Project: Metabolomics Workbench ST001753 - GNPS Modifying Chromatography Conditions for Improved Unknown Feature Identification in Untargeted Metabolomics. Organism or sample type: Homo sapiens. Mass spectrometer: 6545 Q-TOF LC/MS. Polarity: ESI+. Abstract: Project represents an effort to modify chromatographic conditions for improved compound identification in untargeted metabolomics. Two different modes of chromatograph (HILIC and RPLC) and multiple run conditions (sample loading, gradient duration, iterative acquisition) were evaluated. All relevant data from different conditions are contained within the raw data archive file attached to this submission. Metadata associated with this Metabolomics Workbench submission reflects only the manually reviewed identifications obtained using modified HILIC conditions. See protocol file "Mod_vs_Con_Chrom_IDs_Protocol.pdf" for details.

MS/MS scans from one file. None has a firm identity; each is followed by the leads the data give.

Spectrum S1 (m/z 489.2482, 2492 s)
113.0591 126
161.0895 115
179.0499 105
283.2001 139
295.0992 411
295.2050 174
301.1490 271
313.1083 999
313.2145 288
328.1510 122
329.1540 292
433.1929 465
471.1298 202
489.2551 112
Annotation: Neutral losses: C6H8O6 to 313.2145.

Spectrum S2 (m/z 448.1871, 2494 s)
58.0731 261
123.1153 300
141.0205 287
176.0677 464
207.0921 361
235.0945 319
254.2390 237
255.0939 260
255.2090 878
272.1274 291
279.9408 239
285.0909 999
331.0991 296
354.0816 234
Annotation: Not annotated.

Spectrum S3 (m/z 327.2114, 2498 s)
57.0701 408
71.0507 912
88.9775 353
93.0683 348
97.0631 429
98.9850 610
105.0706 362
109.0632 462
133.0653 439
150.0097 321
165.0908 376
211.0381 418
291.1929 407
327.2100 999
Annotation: By mass alone: 105.0706 C8H9+, 57.0701 C4H9+.

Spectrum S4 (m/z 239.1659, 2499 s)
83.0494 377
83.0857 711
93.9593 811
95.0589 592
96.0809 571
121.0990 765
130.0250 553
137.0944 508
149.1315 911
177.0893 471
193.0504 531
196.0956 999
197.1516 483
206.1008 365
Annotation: By mass alone: 83.0857 C6H11+.

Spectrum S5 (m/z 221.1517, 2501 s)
43.0175 347 C2H3O+
56.9428 215
85.0304 277
91.0553 511
98.9569 285
105.0697 972 C8H9+
113.0601 226 C6H9O2+
119.0865 456 C9H11+
120.9719 287
121.0506 296
123.1148 368
130.0789 282
161.1307 999
205.1465 274
Annotation: Ion formula probably C12H22NaO2+.

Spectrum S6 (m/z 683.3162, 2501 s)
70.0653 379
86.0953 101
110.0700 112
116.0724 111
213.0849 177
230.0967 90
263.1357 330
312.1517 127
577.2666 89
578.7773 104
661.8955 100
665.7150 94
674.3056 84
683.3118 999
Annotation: By mass alone: 86.0953 C5H12N+, 70.0653 C4H8N+. Often a marker: 86.0953 (leucine or isoleucine immonium), 70.0653 (proline immonium); isomers are possible.

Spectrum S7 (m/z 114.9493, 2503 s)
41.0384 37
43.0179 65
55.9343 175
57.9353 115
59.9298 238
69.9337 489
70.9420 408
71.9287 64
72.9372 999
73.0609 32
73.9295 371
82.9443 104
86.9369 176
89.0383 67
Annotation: Reads as inorganic or metal-containing ion.

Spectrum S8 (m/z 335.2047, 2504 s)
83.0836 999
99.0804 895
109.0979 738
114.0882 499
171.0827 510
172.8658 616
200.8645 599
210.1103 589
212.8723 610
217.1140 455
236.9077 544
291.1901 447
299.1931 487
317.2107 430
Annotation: No annotation.

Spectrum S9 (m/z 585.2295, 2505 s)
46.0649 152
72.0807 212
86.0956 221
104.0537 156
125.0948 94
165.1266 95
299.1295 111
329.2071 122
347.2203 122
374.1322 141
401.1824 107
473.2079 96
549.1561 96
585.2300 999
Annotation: By mass alone: 86.0956 C5H12N+, 72.0807 C4H10N+, 46.0649 C2H8N+. Often a marker: 86.0956 (leucine or isoleucine immonium); isomers are possible.

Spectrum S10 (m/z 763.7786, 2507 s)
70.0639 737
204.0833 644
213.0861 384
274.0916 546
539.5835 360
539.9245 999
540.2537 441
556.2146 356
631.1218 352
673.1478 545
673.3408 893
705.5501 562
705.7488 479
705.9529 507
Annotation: By mass alone: 70.0639 C4H8N+. Often a marker: 70.0639 (proline immonium); isomers are possible.

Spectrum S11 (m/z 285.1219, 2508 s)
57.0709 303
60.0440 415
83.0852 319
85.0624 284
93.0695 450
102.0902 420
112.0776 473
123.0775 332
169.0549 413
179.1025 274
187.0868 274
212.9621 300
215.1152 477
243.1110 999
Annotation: Neutral losses: C2H2O to 243.1110. By mass alone: 93.0695 C7H9+, 83.0852 C6H11+, 60.0440 C2H6NO+, 57.0709 C4H9+.

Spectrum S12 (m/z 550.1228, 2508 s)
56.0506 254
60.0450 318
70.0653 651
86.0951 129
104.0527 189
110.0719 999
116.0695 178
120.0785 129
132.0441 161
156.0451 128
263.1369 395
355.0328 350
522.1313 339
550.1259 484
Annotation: By mass alone: 116.0695 C5H10NO2+, 86.0951 C5H12N+, 70.0653 C4H8N+, 60.0450 C2H6NO+. Often a marker: 70.0653 (proline immonium); isomers are possible.

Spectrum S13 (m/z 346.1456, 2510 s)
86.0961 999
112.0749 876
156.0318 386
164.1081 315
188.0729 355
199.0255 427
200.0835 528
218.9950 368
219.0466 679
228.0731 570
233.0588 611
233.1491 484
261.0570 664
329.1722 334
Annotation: By mass alone: 86.0961 C5H12N+. Often a marker: 86.0961 (leucine or isoleucine immonium); isomers are possible.

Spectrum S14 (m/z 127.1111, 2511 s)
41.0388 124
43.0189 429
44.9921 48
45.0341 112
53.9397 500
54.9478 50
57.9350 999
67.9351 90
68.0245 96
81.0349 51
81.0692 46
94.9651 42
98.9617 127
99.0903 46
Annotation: By mass alone: 45.0341 C2H5O+, 43.0189 C2H3O+, 41.0388 C3H5+.

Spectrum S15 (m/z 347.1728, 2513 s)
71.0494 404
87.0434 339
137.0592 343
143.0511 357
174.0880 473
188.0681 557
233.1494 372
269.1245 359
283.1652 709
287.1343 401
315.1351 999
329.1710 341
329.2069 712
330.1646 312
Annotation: Neutral losses: C6H6 to 269.1245. By mass alone: 87.0434 C4H7O2+.

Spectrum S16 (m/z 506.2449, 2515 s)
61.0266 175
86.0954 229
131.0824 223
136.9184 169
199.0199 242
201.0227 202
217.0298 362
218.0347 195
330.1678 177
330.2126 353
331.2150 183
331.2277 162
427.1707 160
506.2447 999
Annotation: Neutral losses: C6H8O6 to 330.2126. By mass alone: 86.0954 C5H12N+. Often a marker: 86.0954 (leucine or isoleucine immonium); isomers are possible.

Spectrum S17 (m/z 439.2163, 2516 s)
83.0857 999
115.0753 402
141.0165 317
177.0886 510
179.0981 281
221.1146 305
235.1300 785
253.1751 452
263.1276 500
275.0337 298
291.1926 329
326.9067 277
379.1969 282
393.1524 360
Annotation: By mass alone: 83.0857 C6H11+.

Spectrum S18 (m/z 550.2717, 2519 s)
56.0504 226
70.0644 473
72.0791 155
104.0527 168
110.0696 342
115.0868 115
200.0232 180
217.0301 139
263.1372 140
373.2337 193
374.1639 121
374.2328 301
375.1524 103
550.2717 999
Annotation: By mass alone: 115.0868 C5H11N2O+, 70.0644 C4H8N+, 56.0504 C3H6N+. Often a marker: 70.0644 (proline immonium); isomers are possible.

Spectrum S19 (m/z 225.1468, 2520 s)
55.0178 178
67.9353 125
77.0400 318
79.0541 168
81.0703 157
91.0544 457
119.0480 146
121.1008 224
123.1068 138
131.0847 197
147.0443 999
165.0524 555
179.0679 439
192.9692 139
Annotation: Ion formula probably C13H21O3+. The call may need more than this one scan. Much of the strong signal is not assigned to this ion.

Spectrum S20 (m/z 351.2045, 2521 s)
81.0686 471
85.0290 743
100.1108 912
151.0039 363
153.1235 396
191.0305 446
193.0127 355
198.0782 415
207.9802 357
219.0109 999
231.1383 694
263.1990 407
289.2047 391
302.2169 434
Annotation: By mass alone: 100.1108 C6H14N+, 85.0290 C4H5O2+.

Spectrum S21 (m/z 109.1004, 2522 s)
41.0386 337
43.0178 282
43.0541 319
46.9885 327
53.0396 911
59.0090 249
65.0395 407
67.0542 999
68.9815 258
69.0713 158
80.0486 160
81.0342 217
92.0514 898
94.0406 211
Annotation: Ion formula probably C8H13+. The call may need more than this one scan.

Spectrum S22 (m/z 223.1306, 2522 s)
43.0192 702
55.0191 777
57.0694 553 C4H9+
57.9341 608
79.0541 999 C6H7+
81.0339 335 C5H5O+
95.0101 508 C3H4NaO2+
95.0853 570 C7H11+
97.0108 396
107.0839 757
115.0530 396
133.0634 465 C7H10NaO+ (loss of C4H10O2)
135.1178 340 C10H15+ (loss of CH5NaO3)
199.8158 400
Annotation: Ion formula probably C11H20NaO3+.

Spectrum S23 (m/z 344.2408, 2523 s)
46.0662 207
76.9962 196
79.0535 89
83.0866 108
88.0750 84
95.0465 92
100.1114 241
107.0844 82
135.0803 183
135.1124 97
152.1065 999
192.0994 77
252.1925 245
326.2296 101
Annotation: Neutral losses: H2O to 326.2296. By mass alone: 135.1124 C5H15N2O2+, 100.1114 C6H14N+, 88.0750 C4H10NO+, 83.0866 C6H11+, 46.0662 C2H8N+.

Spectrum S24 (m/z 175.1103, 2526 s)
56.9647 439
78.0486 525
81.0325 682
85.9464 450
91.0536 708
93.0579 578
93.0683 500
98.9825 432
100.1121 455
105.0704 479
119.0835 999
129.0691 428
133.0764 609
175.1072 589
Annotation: Neutral losses: C2H6O to 129.0691. By mass alone: 105.0704 C8H9+, 100.1121 C6H14N+, 91.0536 C7H7+. Often a marker: 91.0536 (benzyl or tropylium); isomers are possible.

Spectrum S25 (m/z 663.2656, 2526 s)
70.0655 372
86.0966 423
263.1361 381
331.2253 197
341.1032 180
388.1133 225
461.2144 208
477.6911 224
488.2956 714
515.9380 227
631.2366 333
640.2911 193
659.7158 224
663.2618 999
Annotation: Neutral losses: CH4O to 631.2366. By mass alone: 86.0966 C5H12N+, 70.0655 C4H8N+. Often a marker: 86.0966 (leucine or isoleucine immonium), 70.0655 (proline immonium); isomers are possible.

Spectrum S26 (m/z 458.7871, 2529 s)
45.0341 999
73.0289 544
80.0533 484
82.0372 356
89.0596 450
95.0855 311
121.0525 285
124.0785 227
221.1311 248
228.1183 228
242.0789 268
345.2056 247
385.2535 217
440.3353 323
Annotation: By mass alone: 95.0855 C7H11+, 89.0596 C4H9O2+, 73.0289 C3H5O2+, 45.0341 C2H5O+. Often a marker: 89.0596 (polyethylene glycol unit); isomers are possible.

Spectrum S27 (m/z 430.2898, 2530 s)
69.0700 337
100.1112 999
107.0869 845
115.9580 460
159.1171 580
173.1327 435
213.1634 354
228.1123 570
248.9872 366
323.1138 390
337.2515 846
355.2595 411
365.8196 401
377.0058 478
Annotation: By mass alone: 173.1327 C13H17+, 159.1171 C12H15+, 100.1112 C6H14N+, 69.0700 C5H9+.

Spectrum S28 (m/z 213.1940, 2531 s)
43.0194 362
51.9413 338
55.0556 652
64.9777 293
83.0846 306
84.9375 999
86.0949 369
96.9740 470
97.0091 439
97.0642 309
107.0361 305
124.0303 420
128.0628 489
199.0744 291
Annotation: By mass alone: 83.0846 C6H11+.

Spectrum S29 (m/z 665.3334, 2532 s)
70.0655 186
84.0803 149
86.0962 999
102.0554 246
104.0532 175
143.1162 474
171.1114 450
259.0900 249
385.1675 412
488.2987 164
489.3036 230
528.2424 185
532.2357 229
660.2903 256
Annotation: Neutral losses: C6H8O6 to 489.3036. By mass alone: 102.0554 C4H8NO2+, 86.0962 C5H12N+, 84.0803 C5H10N+, 70.0655 C4H8N+. Often a marker: 86.0962 (leucine or isoleucine immonium), 70.0655 (proline immonium); isomers are possible.
